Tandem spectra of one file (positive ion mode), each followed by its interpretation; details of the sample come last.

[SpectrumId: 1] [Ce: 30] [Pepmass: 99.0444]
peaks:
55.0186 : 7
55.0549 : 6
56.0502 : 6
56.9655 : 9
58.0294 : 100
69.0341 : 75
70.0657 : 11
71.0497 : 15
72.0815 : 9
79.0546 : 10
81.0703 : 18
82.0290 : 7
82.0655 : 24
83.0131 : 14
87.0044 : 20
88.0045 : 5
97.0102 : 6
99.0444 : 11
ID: Losses from the precursor: CH2O to 69.0341. Low-mass fragments fit 83.0131 C4H3O2+, 71.0497 C4H7O+, 69.0341 C4H5O+. The spectrum may be mixed. Elutes at 2.9 min.

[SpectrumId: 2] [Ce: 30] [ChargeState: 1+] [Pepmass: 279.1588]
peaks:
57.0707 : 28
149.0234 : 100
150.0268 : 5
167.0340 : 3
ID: Tentatively Dibutyl phthalate, CCCCOC(=O)c1ccccc1C(=O)OCCCC or a related isomer (C16H22O4, [M+H]+). Class: Benzene and substituted derivatives. (p = 0.55). Elutes at 2.9 min.
Structure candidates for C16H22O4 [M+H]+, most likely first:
- Dibutyl phthalate, CCCCOC(=O)c1ccccc1C(=O)OCCCC 0.55
- Diisobutyl phthalate, CC(C)COC(=O)c1ccccc1C(=O)OCC(C)C 0.11
- none of these 0.34

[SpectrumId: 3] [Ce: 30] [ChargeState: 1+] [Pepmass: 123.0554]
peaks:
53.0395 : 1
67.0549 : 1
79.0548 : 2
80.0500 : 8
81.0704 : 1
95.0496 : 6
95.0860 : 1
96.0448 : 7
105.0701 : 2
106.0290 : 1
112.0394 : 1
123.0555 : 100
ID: Losses from the precursor: HCN to 96.0448, HNCO to 80.0500. [M+H]+ of C6H6N2O; best candidate, uncertain: Nicotinamide, NC(=O)c1cccnc1. Class: Pyridines and derivatives. (p = 0.66). Elutes at 2.9 min.
Structure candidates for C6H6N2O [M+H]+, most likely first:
- Nicotinamide, NC(=O)c1cccnc1 0.66
- none of these 0.34

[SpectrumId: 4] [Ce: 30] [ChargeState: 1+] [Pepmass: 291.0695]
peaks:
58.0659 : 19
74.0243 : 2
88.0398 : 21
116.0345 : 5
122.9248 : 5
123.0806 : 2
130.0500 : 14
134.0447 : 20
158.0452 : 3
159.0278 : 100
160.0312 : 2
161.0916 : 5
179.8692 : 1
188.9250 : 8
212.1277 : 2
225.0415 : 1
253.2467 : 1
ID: Losses from the precursor: C5H8O4 to 159.0278. Main product ions: 159.0278 C5H4N4NaO+, 134.0447 C4H8NO4+, 88.0398 C3H6NO2+. Tentatively Inosine, O=c1nc[nH]c2c1ncn2C1OC(CO)C(O)C1O or a related isomer (C10H12N4O5, [M+Na]+). (p = 0.64). Elutes at 2.9 min.
Structure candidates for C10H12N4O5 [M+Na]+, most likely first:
- Inosine, O=c1nc[nH]c2c1ncn2C1OC(CO)C(O)C1O 0.48
- Allopurinol riboside, OCC1OC(n2ncc3c(O)ncnc32)C(O)C1O 0.08
- none of these 0.44

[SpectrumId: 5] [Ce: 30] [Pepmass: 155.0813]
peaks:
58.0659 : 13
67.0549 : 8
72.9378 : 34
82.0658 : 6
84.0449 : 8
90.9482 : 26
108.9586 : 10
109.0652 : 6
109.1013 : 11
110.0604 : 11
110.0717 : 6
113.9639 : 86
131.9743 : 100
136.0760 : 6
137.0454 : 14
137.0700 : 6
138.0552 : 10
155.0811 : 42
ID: Best ion formula, uncertain: C7H11N2O2+. Another ion of the same compound would help confirm this. Much of the strong signal is not assigned to this ion. The spectrum may be mixed. Elutes at 2.9 min.

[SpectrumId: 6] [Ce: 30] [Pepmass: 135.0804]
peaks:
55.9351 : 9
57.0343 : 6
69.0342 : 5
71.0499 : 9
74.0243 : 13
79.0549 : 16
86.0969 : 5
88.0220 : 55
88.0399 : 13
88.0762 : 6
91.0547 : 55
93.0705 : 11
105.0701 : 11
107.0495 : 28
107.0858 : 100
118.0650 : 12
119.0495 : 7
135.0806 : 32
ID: Losses from the precursor: CO to 107.0858. C9H11O+; most likely C9H10O as [M+H]+. No structure assigned. (p = 0.77) The spectrum may be mixed. Elutes at 2.9 min.

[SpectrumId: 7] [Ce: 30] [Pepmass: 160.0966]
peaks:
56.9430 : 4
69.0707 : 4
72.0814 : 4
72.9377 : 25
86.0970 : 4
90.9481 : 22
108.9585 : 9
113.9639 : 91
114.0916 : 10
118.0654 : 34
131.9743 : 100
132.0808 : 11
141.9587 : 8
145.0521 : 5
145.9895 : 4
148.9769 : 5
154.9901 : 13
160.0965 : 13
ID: Best ion formula, uncertain: C7H14NO3+. Much of the strong signal is not assigned to this ion. The spectrum may be mixed. Elutes at 2.9 min.

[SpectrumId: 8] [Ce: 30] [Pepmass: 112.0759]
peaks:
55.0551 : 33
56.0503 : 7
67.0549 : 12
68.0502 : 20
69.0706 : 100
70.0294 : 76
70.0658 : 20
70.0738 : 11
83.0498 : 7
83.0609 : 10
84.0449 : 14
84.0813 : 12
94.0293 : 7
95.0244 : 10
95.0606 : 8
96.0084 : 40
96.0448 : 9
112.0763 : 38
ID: Losses from the precursor: C3H6 to 70.0294, HNCO to 69.0706. C6H10NO+; most likely C6H9NO as [M+H]+. No structure assigned. (p = 0.85) The spectrum may be mixed. Elutes at 2.9 min.

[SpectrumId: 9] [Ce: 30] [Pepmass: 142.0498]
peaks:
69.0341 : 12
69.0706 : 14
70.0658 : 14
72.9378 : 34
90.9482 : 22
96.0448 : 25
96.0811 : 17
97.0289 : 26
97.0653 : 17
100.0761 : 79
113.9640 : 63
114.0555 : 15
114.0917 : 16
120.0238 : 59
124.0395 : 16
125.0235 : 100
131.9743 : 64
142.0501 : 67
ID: Losses from the precursor: NH3 to 125.0235. Best ion formula, uncertain: C6H8NO3+. The spectrum may be mixed. Elutes at 2.9 min.

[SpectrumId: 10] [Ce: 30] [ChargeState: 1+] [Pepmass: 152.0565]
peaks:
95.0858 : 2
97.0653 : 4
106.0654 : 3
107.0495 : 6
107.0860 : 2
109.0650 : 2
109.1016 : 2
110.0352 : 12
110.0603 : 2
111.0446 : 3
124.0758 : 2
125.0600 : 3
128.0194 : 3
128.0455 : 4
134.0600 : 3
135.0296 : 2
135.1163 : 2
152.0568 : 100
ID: Losses from the precursor: NH3 to 135.0296. Fragments: 135.0296 C5H3N4O+, 110.0352 C4H4N3O+. Best ion formula, uncertain: C5H6N5O+. Elutes at 2.9 min.

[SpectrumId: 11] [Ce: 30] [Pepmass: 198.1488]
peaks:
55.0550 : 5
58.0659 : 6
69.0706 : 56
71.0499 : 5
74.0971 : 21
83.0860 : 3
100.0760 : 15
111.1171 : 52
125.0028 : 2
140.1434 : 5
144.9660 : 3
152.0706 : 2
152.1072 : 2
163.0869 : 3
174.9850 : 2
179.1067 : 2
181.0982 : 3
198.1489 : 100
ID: Best ion formula, uncertain: C11H20NO2+. (p = 0.63). Elutes at 2.9 min.

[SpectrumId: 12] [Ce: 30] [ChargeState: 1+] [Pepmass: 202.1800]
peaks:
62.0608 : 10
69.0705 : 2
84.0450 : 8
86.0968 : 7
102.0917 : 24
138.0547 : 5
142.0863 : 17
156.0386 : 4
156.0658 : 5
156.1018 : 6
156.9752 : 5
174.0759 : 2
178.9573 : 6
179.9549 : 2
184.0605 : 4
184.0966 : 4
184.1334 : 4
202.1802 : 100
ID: Main product ions: 102.0917 C5H12NO+, 62.0608 C2H8NO+. Best ion formula, uncertain: C11H24NO2+. The spectrum may be mixed. Elutes at 2.9 min.

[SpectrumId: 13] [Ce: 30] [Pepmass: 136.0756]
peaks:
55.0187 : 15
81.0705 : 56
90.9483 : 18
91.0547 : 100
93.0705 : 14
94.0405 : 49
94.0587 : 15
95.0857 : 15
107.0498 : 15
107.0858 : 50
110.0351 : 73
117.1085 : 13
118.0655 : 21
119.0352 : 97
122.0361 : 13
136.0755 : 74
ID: Losses from the precursor: CH3NO to 91.0547. Composition C8H10NO+; not identified further. The spectrum may be mixed. Elutes at 2.9 min.

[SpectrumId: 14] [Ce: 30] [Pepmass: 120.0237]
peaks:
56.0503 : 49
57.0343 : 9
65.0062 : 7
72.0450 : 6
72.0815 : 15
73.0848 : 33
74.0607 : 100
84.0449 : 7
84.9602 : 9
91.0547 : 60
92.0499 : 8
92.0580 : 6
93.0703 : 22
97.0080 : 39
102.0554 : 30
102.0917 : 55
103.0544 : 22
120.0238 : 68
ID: Unassigned. The spectrum may be mixed. Elutes at 2.9 min.

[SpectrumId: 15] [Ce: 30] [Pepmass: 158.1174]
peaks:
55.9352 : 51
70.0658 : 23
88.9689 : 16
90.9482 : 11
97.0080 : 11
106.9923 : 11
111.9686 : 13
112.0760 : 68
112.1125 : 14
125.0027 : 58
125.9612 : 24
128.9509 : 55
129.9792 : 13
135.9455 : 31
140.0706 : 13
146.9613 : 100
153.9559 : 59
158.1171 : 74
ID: Losses from the precursor: C2H6O to 112.0760. C8H16NO2+; most likely C8H15NO2 as [M+H]+. No structure assigned. Much of the strong signal is not assigned to this ion. The spectrum may be mixed. Elutes at 2.9 min.

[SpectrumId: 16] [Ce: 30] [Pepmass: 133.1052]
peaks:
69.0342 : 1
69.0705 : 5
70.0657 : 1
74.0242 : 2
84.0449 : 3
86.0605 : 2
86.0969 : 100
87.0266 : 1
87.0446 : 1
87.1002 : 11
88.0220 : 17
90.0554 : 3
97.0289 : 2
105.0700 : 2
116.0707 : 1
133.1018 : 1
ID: Tentatively Leucine, CC(C)CC(N)C(=O)O or a related isomer (C6H13NO2, [M+H]+). The selected precursor is its M+1 isotope peak. (p = 0.60) The spectrum may be mixed. Elutes at 2.9 min.

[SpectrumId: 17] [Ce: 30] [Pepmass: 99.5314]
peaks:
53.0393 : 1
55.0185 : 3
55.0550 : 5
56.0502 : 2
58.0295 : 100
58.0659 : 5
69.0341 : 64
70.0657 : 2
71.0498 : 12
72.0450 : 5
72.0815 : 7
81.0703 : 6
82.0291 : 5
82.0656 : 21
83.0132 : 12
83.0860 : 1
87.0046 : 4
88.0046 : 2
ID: Unknown. The spectrum may be mixed. Elutes at 2.9 min.

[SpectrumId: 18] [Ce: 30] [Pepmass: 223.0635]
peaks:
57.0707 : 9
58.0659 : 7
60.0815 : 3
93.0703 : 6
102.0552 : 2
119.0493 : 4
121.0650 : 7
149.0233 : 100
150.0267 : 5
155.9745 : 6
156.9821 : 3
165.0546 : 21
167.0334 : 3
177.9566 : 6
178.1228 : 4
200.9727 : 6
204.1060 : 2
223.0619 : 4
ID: Low-mass fragments fit 121.0650 C8H9O+, 93.0703 C7H9+. The spectrum may be mixed. Elutes at 2.9 min.

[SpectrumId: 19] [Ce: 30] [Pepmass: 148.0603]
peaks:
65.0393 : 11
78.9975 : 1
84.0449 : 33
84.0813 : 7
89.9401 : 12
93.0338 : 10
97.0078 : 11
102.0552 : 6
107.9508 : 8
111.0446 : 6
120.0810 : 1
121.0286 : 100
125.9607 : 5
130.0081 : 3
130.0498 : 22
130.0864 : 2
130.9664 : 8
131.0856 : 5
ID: Losses from the precursor: CH2O2 + H2O to 84.0449. Composition C5H10NO4+; not identified further. Much of the strong signal is not assigned to this ion. The spectrum may be mixed. Elutes at 2.9 min.

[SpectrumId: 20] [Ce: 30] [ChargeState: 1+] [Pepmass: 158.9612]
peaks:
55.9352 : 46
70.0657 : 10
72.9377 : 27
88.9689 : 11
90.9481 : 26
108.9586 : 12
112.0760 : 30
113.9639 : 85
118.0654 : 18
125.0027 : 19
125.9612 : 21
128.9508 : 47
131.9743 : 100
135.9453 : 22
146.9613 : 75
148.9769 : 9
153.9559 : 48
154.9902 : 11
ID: Likely inorganic or metal-containing ion. (p = 0.80). Elutes at 3.0 min.

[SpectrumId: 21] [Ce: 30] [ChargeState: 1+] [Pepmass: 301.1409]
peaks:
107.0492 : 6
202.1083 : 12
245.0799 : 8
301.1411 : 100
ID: Losses from the precursor: C4H8 to 245.0799. Best ion formula, uncertain: C16H22NaO4+. A better scan would help confirm this. (p = 0.90). Elutes at 3.0 min.
Structure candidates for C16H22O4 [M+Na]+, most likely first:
- ditert-butyl benzene-1,4-dicarboxylate, CC(C)(C)OC(=O)c1ccc(C(=O)OC(C)(C)C)cc1 0.21
- ditert-butyl benzene-1,3-dicarboxylate, CC(C)(C)OC(=O)c1cccc(C(=O)OC(C)(C)C)c1 0.04
- none of these 0.75

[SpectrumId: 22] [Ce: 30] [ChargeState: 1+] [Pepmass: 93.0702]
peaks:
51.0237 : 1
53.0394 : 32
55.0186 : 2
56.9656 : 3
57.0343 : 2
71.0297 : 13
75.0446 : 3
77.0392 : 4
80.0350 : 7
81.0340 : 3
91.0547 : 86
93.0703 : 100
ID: Composition C7H9+; not identified further. Elutes at 3.0 min.

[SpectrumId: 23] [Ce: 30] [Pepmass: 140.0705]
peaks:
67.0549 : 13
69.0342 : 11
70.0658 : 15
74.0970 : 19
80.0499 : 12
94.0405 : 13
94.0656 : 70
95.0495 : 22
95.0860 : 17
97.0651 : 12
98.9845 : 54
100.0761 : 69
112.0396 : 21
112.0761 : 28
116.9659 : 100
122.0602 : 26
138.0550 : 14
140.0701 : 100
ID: Losses from the precursor: CH2O2 to 94.0656. Composition C7H10NO2+; not identified further. (p = 0.99) The spectrum may be mixed. Elutes at 3.0 min.

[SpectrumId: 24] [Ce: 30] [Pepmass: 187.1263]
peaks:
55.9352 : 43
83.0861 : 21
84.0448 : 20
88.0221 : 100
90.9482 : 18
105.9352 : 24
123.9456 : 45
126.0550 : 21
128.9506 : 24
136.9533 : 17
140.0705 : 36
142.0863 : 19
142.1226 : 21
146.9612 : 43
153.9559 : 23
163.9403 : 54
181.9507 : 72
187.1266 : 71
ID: Best ion formula, uncertain: C9H19N2S+. The call may need more than this one scan. Much of the strong signal is not assigned to this ion. The spectrum may be mixed. Elutes at 3.0 min.

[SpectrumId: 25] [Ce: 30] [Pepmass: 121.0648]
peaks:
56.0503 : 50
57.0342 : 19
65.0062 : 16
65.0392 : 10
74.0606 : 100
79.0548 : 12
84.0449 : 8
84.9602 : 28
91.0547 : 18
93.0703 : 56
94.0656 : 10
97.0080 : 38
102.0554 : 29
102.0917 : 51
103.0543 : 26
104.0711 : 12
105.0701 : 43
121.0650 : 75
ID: Losses from the precursor: CO to 93.0703. Best ion formula, uncertain: C8H9O+. The call may need more than this one scan. The spectrum may be mixed. Elutes at 3.0 min.

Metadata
Organism or sample type: Mus musculus
Mass spectrometer: Thermo Q Exactive Orbitrap
Sample metadata: treatment: unilateral ischemia-reperfusion (UIR); method: positive mode; strain: C57BL/6; material: kidney; time: day 21 after surgery; chromatography: Reversed phase; ACQUITY UPLC® HSS T3 column
Dataset: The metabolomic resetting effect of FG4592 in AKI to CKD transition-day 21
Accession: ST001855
